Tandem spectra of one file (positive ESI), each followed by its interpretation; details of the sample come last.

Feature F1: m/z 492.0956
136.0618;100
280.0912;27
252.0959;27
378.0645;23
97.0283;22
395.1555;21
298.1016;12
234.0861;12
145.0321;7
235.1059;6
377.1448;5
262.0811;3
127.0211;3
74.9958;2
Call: Ion formula probably C16H23N5O9PS+. Another ion of the same compound would help confirm this. Estimated probability 0.80. Retention 120 s.
Peak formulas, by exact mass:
  m/z 378.0645 C13H19N2O7PS+•
  m/z 234.0861 C11H12N3O3+
  m/z 145.0321 C6H9O2S+
  m/z 136.0618 C5H6N5+
  m/z 97.0283 C5H5O2+

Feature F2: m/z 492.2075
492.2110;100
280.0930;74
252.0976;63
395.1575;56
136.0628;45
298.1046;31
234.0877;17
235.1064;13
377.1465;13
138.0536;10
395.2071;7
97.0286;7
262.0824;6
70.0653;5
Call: By mass alone: 97.0286 C5H5O2+, 70.0653 C4H8N+. No formula scored well. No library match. Retention 121 s.

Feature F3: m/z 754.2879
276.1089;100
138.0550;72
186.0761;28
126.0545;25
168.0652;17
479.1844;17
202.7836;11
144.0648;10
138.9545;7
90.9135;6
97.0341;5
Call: Ion formula C30H48N3O19+; adduct and structure open. Class: Organooxygen compounds. Estimated probability 0.91. Retention 129 s.
Peak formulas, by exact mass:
  m/z 186.0761 C8H12NO4+
  m/z 168.0652 C8H10NO3+
  m/z 144.0648 C6H10NO3+
  m/z 138.0550 C7H8NO2+
  m/z 126.0545 C6H8NO2+

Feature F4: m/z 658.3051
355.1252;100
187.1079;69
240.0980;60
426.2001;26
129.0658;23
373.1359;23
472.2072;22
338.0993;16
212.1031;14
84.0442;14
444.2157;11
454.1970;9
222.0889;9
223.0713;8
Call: By mass alone: 129.0658 C5H9N2O2+, 84.0442 C4H6NO+. No formula scored well. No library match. Retention 132 s.

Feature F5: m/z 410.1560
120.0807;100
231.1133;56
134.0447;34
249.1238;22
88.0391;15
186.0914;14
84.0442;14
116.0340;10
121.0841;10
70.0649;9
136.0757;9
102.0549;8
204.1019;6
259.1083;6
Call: [M+H]+ of C18H23N3O8; a weak lead is Glu-Phe-Asp, NC(CCC(=O)O)C(=O)NC(Cc1ccccc1)C(=O)NC(CC(=O)O)C(=O)O or something close to it. Class: Polypeptides. Estimated probability 0.67. Retention 133 s.
Peak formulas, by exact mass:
  m/z 259.1083 C14H15N2O3+
  m/z 249.1238 C13H17N2O3+
  m/z 231.1133 C13H15N2O2+
  m/z 204.1019 C12H14NO2+
  m/z 186.0914 C12H12NO+
  m/z 136.0757 C8H10NO+
  m/z 134.0447 C4H8NO4+
  m/z 120.0807 C8H10N+
  m/z 116.0340 C4H6NO3+
  m/z 102.0549 C4H8NO2+
  m/z 88.0391 C3H6NO2+
  m/z 84.0442 C4H6NO+
  m/z 70.0649 C4H8N+
Structure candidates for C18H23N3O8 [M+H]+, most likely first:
  Glu-Phe-Asp, NC(CCC(=O)O)C(=O)NC(Cc1ccccc1)C(=O)NC(CC(=O)O)C(=O)O: 67%
  something else: 33%

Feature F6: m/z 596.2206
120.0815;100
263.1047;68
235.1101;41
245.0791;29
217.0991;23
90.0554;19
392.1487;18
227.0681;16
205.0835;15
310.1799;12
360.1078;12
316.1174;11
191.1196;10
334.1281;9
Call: C25H34N5O12+; most likely C25H33N5O12 as [M+H]+. No structure assigned. Estimated probability 0.90. Retention 136 s.
Peak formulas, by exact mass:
  m/z 392.1487 C23H22NO5+
  m/z 360.1078 C18H18NO7+
  m/z 334.1281 C17H20NO6+
  m/z 316.1174 C17H18NO5+
  m/z 310.1799 C20H24NO2+
  m/z 263.1047 C16H13N3O+•
  m/z 245.0791 C12H11N3O3+•
  m/z 235.1101 C15H13N3+•
  m/z 227.0681 C12H9N3O2+•
  m/z 205.0835 C10H11N3O2+•
  m/z 120.0815 C8H10N+
  m/z 90.0554 C3H8NO2+

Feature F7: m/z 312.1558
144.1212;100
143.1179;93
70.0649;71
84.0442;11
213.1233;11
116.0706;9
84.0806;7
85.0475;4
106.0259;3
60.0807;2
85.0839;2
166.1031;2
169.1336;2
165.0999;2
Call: C14H22N3O5+; most likely C14H21N3O5 as [M+H]+. No structure assigned. Class: Polypeptides. Another ion of the same compound would help confirm this. Estimated probability 0.91. Retention 137 s.
Peak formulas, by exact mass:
  m/z 213.1233 C10H17N2O3+ (C4H5NO2 lost)
  m/z 143.1179 C7H15N2O+
  m/z 116.0706 C5H10NO2+
  m/z 84.0806 C5H10N+
  m/z 84.0442 C4H6NO+
  m/z 70.0649 C4H8N+

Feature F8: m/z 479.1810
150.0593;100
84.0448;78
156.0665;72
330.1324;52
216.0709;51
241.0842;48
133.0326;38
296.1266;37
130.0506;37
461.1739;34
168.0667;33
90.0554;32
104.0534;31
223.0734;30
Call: C18H31N4O9S+; most likely C18H30N4O9S as [M+H]+. No structure assigned. Class: Carboxylic acids and derivatives. Estimated probability 0.99. Retention 141 s.
Peak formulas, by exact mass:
  m/z 330.1324 C10H24N3O7S+
  m/z 296.1266 C10H22N3O5S+
  m/z 223.0734 C13H9N3O+•
  m/z 216.0709 C5H14NO8+
  m/z 133.0326 C5H9O2S+
  m/z 130.0506 C5H8NO3+
  m/z 104.0534 C4H10NS+
  m/z 90.0554 C3H8NO2+
  m/z 84.0448 C4H6NO+
Structure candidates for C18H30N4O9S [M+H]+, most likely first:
  CSCCC(NC(=O)CCC(NC(=O)C(N)CCC(=O)NC(C)C(=O)O)C(=O)O)C(=O)O (in silico): 8%
  CSCCC(NC(=O)CCC(N)C(=O)NC(CCC(=O)NC(C)C(=O)O)C(=O)O)C(=O)O (in silico): 5%
  something else: 87%

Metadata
Organism: Amycolatopsis japonicum
MS platform: Orbitrap ID-X
Preparation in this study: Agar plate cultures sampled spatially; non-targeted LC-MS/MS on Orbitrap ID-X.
Setting: agar plate
Project: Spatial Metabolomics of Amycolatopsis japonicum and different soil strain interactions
